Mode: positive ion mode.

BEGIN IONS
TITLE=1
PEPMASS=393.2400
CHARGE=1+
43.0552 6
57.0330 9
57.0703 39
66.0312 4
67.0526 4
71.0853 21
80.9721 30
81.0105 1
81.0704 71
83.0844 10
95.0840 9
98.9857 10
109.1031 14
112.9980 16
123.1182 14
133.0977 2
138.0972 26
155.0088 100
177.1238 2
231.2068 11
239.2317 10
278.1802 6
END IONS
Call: Tentative composition C19H38O6P+. Estimated probability 0.69.
Candidates for C19H37O6P [M+H]+, with the chance of each: CPA(16:0/0:0), CCCCCCCCCCCCCCCC(=O)OCC1COP(=O)(O)O1 (0.38); something else (0.62)

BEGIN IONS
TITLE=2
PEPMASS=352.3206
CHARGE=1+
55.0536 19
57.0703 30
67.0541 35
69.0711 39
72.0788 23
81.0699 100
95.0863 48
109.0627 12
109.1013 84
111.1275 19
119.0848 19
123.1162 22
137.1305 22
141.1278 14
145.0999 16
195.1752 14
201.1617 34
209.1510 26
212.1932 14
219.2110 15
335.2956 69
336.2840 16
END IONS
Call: Losses from the precursor: NH3 to 335.2956. Ion C22H42NO2+, likely [M+NH4]+ of C22H38O2; structure open. Estimated probability 0.87.

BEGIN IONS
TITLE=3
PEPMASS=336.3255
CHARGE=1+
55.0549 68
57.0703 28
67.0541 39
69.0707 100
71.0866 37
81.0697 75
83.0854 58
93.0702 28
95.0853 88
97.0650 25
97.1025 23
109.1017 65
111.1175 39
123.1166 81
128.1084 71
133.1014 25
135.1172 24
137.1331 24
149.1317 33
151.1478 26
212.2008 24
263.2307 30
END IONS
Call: Tentatively the lipid FA 22:2 amide (C22H41NO, [M+H]+). A better scan would help confirm this. Estimated probability 0.57.

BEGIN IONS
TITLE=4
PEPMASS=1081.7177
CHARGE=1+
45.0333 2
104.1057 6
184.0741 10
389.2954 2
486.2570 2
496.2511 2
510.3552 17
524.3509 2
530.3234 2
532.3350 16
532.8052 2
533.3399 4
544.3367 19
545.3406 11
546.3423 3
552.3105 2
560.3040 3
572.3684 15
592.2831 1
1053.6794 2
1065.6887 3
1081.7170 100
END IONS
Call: Low-mass fragments fit 104.1057 C5H14NO+, 45.0333 C2H5O+. Commonly read as 104.1057 (choline), though other structures fit. No formula scored well. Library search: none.

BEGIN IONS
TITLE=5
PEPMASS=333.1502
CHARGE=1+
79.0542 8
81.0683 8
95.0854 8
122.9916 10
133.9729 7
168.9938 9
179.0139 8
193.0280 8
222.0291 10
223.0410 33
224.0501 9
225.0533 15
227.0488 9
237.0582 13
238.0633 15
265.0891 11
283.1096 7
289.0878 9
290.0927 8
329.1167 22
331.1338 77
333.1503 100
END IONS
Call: Losses from the precursor: C5H8 to 265.0891. Low-mass fragments fit 95.0854 C7H11+, 79.0542 C6H7+. No formula scored well. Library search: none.

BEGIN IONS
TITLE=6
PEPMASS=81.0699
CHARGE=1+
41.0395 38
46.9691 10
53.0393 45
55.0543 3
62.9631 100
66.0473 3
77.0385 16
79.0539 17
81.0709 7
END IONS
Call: Losses from the precursor: C2H4 to 53.0393. Tentative composition C6H9+.

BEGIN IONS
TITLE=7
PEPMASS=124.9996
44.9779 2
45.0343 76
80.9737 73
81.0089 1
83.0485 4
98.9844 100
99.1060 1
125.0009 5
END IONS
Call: Losses from the precursor: HPO3 to 45.0343. Main product ions: 98.9844 H4O4P+, 80.9737 H2O3P+, 45.0343 C2H5O+. Ion C2H6O4P+, likely [M+H]+ of C2H5O4P; structure open. Estimated probability 0.74.
Candidates, with the chance of each: O=P1(O)OCCO1 as [M+H]+ (0.39); 2-Hydroxyethyl phosphate, O=P(O)(O)OCCO as [M+H-H2O]+ (0.08); something else (0.53)

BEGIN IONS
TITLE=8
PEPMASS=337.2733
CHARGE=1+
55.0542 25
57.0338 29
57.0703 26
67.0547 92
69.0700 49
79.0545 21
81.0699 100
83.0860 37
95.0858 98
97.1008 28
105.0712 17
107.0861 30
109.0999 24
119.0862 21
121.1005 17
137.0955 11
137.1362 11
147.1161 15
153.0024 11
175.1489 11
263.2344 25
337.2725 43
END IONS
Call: Tentatively the lipid MG 18:2 (C21H38O4, [M+H-H2O]+). Estimated probability 0.69.

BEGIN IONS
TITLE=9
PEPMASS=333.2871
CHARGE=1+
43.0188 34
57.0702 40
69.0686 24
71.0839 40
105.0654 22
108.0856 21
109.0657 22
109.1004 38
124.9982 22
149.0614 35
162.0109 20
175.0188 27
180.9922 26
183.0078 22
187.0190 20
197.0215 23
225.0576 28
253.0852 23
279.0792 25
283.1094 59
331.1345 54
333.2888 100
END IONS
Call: Low-mass fragments fit 69.0686 C5H9+, 57.0702 C4H9+, 43.0188 C2H3O+. No formula scored well. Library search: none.

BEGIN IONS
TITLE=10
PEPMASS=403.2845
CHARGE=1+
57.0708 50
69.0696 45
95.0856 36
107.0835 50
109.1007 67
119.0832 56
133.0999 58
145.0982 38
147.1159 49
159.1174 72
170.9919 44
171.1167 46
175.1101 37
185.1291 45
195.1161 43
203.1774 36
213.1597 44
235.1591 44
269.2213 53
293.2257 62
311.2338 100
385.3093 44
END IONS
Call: Low-mass fragments fit 159.1174 C12H15+, 109.1007 C8H13+, 57.0708 C4H9+. No formula scored well. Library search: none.

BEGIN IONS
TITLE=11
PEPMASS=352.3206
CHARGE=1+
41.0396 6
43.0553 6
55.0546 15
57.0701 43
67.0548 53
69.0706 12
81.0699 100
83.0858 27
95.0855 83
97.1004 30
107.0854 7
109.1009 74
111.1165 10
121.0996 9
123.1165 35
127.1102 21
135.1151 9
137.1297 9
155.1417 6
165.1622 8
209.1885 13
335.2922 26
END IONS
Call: Losses from the precursor: NH3 to 335.2922. Fragment formulas: 95.0855 C7H11+, 81.0699 C6H9+. Tentatively the lipid FA 22:3 (C22H38O2, [M+NH4]+). Estimated probability 0.50.

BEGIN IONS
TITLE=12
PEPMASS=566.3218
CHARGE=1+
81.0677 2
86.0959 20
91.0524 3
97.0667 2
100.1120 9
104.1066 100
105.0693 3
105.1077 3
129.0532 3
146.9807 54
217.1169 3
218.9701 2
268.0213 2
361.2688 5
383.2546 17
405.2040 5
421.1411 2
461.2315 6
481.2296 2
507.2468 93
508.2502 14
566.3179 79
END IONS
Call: Losses from the precursor: C3H9N to 507.2468. Probably LPC 20:4, C28H50NO7P, as [M+Na]+. Estimated probability 0.86.

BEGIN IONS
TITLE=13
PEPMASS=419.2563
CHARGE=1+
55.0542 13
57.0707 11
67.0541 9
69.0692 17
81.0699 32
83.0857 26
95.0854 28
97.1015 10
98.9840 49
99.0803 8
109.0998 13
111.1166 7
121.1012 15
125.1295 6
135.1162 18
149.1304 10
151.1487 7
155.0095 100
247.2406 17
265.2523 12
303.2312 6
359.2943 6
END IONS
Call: Composition C21H40O6P+; not identified further. Class: Glycerophospholipids. A better scan would help confirm this. Estimated probability 0.91.

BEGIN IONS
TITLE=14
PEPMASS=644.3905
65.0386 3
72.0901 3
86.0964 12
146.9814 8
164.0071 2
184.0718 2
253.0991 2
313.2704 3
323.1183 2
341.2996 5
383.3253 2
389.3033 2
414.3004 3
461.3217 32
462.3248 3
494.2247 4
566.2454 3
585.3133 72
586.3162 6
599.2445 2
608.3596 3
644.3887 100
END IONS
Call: Fragment formulas: 585.3133 C28H51NaO9P+, 146.9814 C2H5NaO4P+, 86.0964 C5H12N+, 65.0386 C5H5+. Probably PC 23:1;O, C31H60NO9P, as [M+Na]+. Estimated probability 0.83.

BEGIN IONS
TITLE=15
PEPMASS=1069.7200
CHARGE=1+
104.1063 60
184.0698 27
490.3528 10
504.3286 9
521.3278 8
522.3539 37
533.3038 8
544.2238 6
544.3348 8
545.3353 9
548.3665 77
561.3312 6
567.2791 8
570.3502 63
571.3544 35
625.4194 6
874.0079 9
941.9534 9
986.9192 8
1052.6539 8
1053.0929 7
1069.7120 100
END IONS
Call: Low-mass fragments fit 104.1063 C5H14NO+. Commonly read as 104.1063 (choline), though other structures fit. No formula scored well. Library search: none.

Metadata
Source: Homo sapiens
MS platform: 6545 Q-TOF LC/MS
Project: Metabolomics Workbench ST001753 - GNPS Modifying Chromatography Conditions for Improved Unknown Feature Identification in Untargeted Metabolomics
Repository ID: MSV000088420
